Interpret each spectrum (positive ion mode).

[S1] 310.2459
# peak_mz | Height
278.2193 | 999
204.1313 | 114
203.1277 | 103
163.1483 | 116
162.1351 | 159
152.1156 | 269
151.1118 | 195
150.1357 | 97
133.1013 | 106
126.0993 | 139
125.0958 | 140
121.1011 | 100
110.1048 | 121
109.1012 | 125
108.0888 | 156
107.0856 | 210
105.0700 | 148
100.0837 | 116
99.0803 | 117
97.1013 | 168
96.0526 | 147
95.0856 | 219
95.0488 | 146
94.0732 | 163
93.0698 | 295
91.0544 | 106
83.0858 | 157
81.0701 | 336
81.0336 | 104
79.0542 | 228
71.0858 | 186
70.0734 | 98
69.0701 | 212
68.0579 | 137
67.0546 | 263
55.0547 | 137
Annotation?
Composition C19H33O3+; not identified further. The selected precursor is its M+1 isotope peak. Eluted at 7.8 min.

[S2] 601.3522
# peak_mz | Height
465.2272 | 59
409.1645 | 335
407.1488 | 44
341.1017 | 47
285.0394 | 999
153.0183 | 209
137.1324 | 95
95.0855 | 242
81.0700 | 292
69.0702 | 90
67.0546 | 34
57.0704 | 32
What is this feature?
Ion C38H49O6+, likely [M+H]+ of C38H48O6; structure open. Eluted at 7.8 min.
Assigned peaks: 69.0702: C5H9+; 81.0700: C6H9+; 95.0855: C7H11+; 137.1324: C10H17+; 153.0183: C7H5O4+; 285.0394: C15H9O6+; 341.1017: C19H17O6+; 407.1488: C24H23O6+; 409.1645: C24H25O6+; 465.2272: C28H33O6+

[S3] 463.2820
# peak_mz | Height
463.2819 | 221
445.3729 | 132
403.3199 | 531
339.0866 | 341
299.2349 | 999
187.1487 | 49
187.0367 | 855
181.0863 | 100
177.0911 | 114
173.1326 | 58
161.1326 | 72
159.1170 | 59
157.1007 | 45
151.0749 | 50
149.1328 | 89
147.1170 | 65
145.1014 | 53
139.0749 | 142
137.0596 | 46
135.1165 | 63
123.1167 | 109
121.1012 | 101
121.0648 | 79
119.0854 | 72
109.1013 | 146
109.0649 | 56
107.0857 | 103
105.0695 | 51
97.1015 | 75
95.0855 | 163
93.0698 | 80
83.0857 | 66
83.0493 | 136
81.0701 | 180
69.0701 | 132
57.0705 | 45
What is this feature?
Best ion formula, uncertain: C28H40NaO4+. This ion alone may not settle the call. Eluted at 7.9 min.
Assigned peaks: 57.0705: C4H9+; 69.0701: C5H9+; 81.0701: C6H9+; 83.0493: C5H7O+; 83.0857: C6H11+; 93.0698: C7H9+; 95.0855: C7H11+; 97.1015: C7H13+; 105.0695: C8H9+; 107.0857: C8H11+; 109.0649: C7H9O+; 109.1013: C8H13+; 119.0854: C9H11+; 121.0648: C8H9O+; 123.1167: C9H15+; 137.0596: C8H9O2+; 139.0749: C8H11O2+; 149.1328: C11H17+; 151.0749: C9H11O2+; 157.1007: C12H13+; 159.1170: C12H15+; 161.1326: C12H17+; 173.1326: C13H17+; 177.0911: C11H13O2+; 181.0863: C10H13O3+; 187.0367: C9H8NaO3+; 187.1487: C14H19+; 299.2349: C19H32NaO+; 463.2819: precursor

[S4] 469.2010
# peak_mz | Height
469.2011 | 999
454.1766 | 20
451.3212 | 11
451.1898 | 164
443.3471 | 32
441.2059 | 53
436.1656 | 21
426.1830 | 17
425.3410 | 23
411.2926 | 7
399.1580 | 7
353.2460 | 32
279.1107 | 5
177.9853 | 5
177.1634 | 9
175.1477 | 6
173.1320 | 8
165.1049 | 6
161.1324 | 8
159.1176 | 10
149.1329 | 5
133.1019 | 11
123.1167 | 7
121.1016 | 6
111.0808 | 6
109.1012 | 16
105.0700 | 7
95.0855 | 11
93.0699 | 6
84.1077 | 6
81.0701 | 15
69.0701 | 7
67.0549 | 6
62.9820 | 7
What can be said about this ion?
Best ion formula, uncertain: C30H29O5+. Eluted at 7.9 min.
Assigned peaks: 69.0701: C5H9+; 81.0701: C6H9+; 95.0855: C7H11+; 105.0700: C8H9+; 109.1012: C8H13+; 123.1167: C9H15+; 159.1176: C12H15+; 161.1324: C12H17+; 173.1320: C13H17+; 399.1580: C26H23O4+; 426.1830: C28H26O4+•; 441.2059: C29H29O4+; 451.1898: C30H27O4+; 454.1766: C29H26O5+•; 469.2011: precursor

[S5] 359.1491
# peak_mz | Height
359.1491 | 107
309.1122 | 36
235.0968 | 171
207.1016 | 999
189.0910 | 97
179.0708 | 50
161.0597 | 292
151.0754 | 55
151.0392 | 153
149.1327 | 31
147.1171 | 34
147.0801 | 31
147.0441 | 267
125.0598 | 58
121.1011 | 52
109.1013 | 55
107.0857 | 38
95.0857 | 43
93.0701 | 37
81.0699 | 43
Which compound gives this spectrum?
Tentatively COc1cc(C(=O)C(C)C(C)C(=O)c2ccc(O)c(OC)c2)ccc1O or a related isomer (C20H22O6, [M+H]+). Eluted at 8.0 min.
Ranked candidates for C20H22O6 [M+H]+: COc1cc(C(=O)C(C)C(C)C(=O)c2ccc(O)c(OC)c2)ccc1O (0.30); COc1cc(C(=O)C2COC(c3ccc(O)c(OC)c3)C2C)ccc1O (0.03); not listed (0.67)
Assigned peaks: 81.0699: C6H9+; 95.0857: C7H11+; 109.1013: C8H13+; 125.0598: C7H9O2+; 147.0441: C9H7O2+; 151.0392: C8H7O3+; 151.0754: C9H11O2+; 161.0597: C10H9O2+; 179.0708: C10H11O3+; 189.0910: C12H13O2+; 207.1016: C12H15O3+; 235.0968: C13H15O4+; 359.1491: precursor

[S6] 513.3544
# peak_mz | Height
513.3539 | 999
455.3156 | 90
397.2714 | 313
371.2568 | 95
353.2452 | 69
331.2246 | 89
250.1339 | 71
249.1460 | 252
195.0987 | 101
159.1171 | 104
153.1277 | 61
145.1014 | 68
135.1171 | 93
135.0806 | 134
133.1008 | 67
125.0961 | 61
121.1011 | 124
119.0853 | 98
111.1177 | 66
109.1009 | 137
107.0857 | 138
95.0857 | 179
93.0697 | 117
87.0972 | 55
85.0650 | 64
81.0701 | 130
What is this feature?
Best ion formula, uncertain: C30H50NaO5+. Eluted at 8.0 min.
Assigned peaks: 81.0701: C6H9+; 85.0650: C5H9O+; 93.0697: C7H9+; 95.0857: C7H11+; 107.0857: C8H11+; 109.1009: C8H13+; 111.1177: C8H15+; 119.0853: C9H11+; 125.0961: C8H13O+; 135.0806: C9H11O+; 153.1277: C10H17O+; 159.1171: C12H15+; 195.0987: C9H16NaO3+; 249.1460: C13H22NaO3+; 331.2246: C19H32NaO3+; 353.2452: C22H34NaO2+; 371.2568: C22H36NaO3+; 397.2714: C24H38NaO3+; 513.3539: precursor

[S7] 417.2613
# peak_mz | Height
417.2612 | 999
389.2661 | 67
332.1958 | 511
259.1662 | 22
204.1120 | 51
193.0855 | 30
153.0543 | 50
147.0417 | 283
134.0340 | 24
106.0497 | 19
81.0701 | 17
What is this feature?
Best ion formula, uncertain: C23H38NaO5+. This scan alone may not settle the call. Eluted at 8.0 min.
Assigned peaks: 147.0417: C7H8NaO2+; 153.0543: C8H9O3+; 193.0855: C11H13O3+; 259.1662: C15H24NaO2+; 332.1958: C18H29NaO4+•; 389.2661: C22H38NaO4+; 417.2612: precursor

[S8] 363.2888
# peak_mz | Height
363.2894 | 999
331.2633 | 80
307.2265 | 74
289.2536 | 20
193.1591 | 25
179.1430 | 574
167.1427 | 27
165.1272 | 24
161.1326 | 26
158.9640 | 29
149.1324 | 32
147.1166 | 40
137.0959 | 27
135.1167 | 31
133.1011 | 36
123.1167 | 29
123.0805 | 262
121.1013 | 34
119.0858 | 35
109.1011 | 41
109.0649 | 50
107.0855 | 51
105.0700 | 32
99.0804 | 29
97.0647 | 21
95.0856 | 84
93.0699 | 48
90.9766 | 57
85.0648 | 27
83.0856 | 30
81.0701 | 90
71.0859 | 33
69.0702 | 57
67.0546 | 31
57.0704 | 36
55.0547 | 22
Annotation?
Tentatively methyl 11-(3,4-dimethyl-5-pentylfuran-2-yl)undec-10-enoate, CCCCCc1oc(C=CCCCCCCCCC(=O)OC)c(C)c1C or a related isomer (C23H38O3, [M+H]+). Eluted at 8.0 min.
Ranked candidates for C23H38O3 [M+H]+: methyl 11-(3,4-dimethyl-5-pentylfuran-2-yl)undec-10-enoate, CCCCCc1oc(C=CCCCCCCCCC(=O)OC)c(C)c1C (0.56); not listed (0.44)
Assigned peaks: 57.0704: C4H9+; 67.0546: C5H7+; 69.0702: C5H9+; 71.0859: C5H11+; 81.0701: C6H9+; 83.0856: C6H11+; 85.0648: C5H9O+; 93.0699: C7H9+; 95.0856: C7H11+; 99.0804: C6H11O+; 105.0700: C8H9+; 107.0855: C8H11+; 109.0649: C7H9O+; 109.1011: C8H13+; 119.0858: C9H11+; 123.0805: C8H11O+; 123.1167: C9H15+; 137.0959: C9H13O+; 149.1324: C11H17+; 161.1326: C12H17+; 165.1272: C11H17O+; 167.1427: C11H19O+; 179.1430: C12H19O+; 193.1591: C13H21O+; 307.2265: C19H31O3+; 331.2633: C22H35O2+; 363.2894: precursor

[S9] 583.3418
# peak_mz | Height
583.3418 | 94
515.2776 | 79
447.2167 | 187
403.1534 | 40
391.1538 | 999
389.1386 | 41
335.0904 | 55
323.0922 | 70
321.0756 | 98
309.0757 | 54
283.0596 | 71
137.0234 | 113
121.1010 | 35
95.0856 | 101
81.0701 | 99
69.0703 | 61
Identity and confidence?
Best ion formula, uncertain: C38H47O5+. This scan alone may not settle the call. Eluted at 8.1 min.
Assigned peaks: 69.0703: C5H9+; 81.0701: C6H9+; 95.0856: C7H11+; 137.0234: C7H5O3+; 283.0596: C16H11O5+; 309.0757: C18H13O5+; 321.0756: C19H13O5+; 323.0922: C19H15O5+; 389.1386: C24H21O5+; 391.1538: C24H23O5+; 447.2167: C28H31O5+; 583.3418: precursor

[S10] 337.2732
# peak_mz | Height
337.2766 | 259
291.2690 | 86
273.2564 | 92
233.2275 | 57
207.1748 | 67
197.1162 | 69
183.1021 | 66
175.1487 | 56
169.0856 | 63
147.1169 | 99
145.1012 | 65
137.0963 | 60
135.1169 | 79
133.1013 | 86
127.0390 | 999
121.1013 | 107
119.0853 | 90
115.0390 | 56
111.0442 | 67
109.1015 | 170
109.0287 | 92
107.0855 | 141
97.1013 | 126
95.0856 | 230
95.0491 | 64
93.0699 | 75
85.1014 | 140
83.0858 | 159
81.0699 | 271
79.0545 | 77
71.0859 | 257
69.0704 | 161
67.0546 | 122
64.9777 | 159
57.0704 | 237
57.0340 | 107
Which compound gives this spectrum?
Ion C21H37O3+, likely [M+H]+ of C21H36O3; structure open. Eluted at 8.1 min.
Assigned peaks: 57.0340: C3H5O+; 57.0704: C4H9+; 67.0546: C5H7+; 69.0704: C5H9+; 71.0859: C5H11+; 79.0545: C6H7+; 81.0699: C6H9+; 83.0858: C6H11+; 85.1014: C6H13+; 93.0699: C7H9+; 95.0491: C6H7O+; 95.0856: C7H11+; 97.1013: C7H13+; 107.0855: C8H11+; 109.0287: C6H5O2+; 109.1015: C8H13+; 111.0442: C6H7O2+; 115.0390: C5H7O3+; 119.0853: C9H11+; 127.0390: C6H7O3+; 137.0963: C9H13O+; 169.0856: C9H13O3+; 175.1487: C13H19+; 183.1021: C10H15O3+; 207.1748: C14H23O+; 291.2690: C20H35O+; 337.2766: precursor

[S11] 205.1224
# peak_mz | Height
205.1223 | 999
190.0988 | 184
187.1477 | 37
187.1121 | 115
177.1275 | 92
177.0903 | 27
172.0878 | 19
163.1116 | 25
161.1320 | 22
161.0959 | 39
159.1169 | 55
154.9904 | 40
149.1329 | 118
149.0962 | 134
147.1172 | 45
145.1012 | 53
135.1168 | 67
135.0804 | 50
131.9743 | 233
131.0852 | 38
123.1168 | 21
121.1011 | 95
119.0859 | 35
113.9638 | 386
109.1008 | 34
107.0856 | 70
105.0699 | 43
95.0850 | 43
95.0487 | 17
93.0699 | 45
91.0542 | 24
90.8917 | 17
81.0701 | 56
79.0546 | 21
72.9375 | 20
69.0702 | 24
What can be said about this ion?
Ion C13H17O2+, likely [M+H]+ of C13H16O2; structure open. This scan alone may not settle the call. Eluted at 8.1 min.
Ranked candidates for C13H16O2 [M+H]+: 2,5,7,8-tetramethyl-2H-chromen-6-ol, Cc1c(C)c2c(c(C)c1O)C=CC(C)O2 (0.39); 2,2,3,5,6-pentamethyl-1-benzofuran-4-one, CC1=C(C)C(=O)C2=C(C)C(C)(C)OC2=C1 (0.03); not listed (0.58)
Assigned peaks: 69.0702: C5H9+; 79.0546: C6H7+; 81.0701: C6H9+; 91.0542: C7H7+; 93.0699: C7H9+; 95.0487: C6H7O+; 95.0850: C7H11+; 105.0699: C8H9+; 107.0856: C8H11+; 109.1008: C8H13+; 119.0859: C9H11+; 123.1168: C9H15+; 131.0852: C10H11+; 135.0804: C9H11O+; 149.0962: C10H13O+; 149.1329: C11H17+; 159.1169: C12H15+; 161.0959: C11H13O+; 161.1320: C12H17+; 163.1116: C11H15O+; 177.0903: C11H13O2+; 177.1275: C12H17O+; 187.1121: C13H15O+; 190.0988: C12H14O2+•; 205.1223: precursor

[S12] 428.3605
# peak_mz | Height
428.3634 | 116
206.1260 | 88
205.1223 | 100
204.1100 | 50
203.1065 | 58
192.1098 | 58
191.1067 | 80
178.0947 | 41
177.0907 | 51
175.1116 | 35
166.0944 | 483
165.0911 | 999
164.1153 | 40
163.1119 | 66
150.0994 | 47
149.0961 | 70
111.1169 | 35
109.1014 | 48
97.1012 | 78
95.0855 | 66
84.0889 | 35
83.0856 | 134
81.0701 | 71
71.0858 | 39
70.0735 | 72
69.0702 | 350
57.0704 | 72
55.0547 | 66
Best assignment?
Best ion formula, uncertain: C29H47O2+. The selected precursor is its M+1 isotope peak. Eluted at 8.1 min.

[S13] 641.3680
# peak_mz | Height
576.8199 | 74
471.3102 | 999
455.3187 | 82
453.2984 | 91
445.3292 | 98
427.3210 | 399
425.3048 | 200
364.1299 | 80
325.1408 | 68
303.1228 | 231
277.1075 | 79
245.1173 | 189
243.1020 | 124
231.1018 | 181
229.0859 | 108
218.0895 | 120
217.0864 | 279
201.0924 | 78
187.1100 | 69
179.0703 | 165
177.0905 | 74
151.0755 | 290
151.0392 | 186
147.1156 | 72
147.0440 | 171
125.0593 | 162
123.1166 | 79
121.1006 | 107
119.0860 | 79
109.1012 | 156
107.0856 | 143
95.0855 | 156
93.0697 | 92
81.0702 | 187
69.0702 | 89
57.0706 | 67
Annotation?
Tentative formulas, best first: C37H53O9+, score 0.69. If right, neutral C37H52O9, [M+H]+. Under C37H53O9+: fragment formulas: 471.3102 C29H43O5+, 427.3210 C28H43O3+, 425.3048 C28H41O3+, 303.1228 C17H19O5+, 277.1075 C15H17O5+, 245.1173 C15H17O3+, 243.1020 C15H15O3+, 231.1018 C14H15O3+, 229.0859 C14H13O3+, 217.0864 C13H13O3+, 179.0703 C10H11O3+, 177.0905 C11H13O2+, 151.0755 C9H11O2+, 151.0392 C8H7O3+, 147.0440 C9H7O2+, 125.0593 C7H9O2+, 123.1166 C9H15+, 119.0860 C9H11+, 109.1012 C8H13+, 107.0856 C8H11+, 95.0855 C7H11+, 93.0697 C7H9+, 81.0702 C6H9+, 69.0702 C5H9+, 57.0706 C4H9+. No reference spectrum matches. Eluted at 8.2 min.

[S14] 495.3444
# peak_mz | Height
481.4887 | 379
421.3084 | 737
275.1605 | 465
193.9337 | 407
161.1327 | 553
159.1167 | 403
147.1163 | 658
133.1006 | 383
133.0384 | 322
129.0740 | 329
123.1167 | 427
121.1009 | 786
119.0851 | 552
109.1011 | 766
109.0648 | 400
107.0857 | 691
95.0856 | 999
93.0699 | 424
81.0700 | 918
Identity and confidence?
Best ion formula, uncertain: C30H48NaO4+. Eluted at 8.2 min.
Assigned peaks: 81.0700: C6H9+; 93.0699: C7H9+; 95.0856: C7H11+; 107.0857: C8H11+; 109.0648: C7H9O+; 109.1011: C8H13+; 119.0851: C9H11+; 123.1167: C9H15+; 159.1167: C12H15+; 161.1327: C12H17+; 421.3084: C27H42NaO2+

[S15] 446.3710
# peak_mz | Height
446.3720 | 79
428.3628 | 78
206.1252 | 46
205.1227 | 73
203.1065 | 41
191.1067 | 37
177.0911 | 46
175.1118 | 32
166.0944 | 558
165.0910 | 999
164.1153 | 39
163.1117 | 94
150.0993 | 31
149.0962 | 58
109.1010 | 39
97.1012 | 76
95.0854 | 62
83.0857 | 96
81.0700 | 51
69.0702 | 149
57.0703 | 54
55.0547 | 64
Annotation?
Composition C29H49O3+; not identified further. The selected precursor is its M+1 isotope peak. Eluted at 8.3 min.

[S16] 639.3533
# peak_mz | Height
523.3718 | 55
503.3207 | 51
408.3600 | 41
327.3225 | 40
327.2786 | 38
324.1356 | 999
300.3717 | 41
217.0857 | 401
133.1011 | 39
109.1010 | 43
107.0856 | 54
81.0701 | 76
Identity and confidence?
Low-mass fragments fit 107.0856 C8H11+, 81.0701 C6H9+. No confident formula. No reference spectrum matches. Eluted at 8.3 min.

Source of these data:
Source given for the study: environmental samples
Acquired on: Q Exactive
Study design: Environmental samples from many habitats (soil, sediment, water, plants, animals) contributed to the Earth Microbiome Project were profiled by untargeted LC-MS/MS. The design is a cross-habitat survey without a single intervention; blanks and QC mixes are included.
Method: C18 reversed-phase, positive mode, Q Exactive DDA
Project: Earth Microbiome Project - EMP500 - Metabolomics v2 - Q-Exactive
